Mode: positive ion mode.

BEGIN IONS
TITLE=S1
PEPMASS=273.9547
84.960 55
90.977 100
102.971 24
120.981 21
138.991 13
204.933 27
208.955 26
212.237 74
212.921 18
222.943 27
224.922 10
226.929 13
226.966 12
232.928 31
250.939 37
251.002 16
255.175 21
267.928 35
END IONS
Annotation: Reads as inorganic or metal-containing ion. Estimated probability 0.80. Retention time: 199 s.

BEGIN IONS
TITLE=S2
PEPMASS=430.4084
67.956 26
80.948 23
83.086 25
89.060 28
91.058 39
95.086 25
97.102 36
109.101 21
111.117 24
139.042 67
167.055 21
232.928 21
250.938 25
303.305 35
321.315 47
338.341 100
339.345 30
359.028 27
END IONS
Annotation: By mass alone: 111.117 C8H15+, 109.101 C8H13+, 97.102 C7H13+, 95.086 C7H11+, 89.060 C4H9O2+, 83.086 C6H11+. No formula scored well. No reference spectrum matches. Retention time: 199 s.

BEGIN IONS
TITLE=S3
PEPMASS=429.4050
68.097 25
80.948 24
83.086 29 C6H11+
91.058 43
95.086 24 C7H11+
97.101 29 C7H13+
109.102 23 C8H13+
111.117 27 C8H15+
123.117 21
139.042 67
167.055 27
232.928 21
250.939 27
303.304 37 C22H39+ (loss of C3H14N2O3)
321.315 44 C22H41O+ (loss of C3H12N2O2)
338.341 100
339.345 22
359.029 42
END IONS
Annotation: Best ion formula, uncertain: C25H53N2O3+. This scan alone may not settle the call. Estimated probability 0.74. Retention time: 199 s.

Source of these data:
Sample origin: Mus musculus
Instrument: Q Exactive Plus
Strain: Neuro-2a
Treatment: imidacloprid
Material: cells
Dataset: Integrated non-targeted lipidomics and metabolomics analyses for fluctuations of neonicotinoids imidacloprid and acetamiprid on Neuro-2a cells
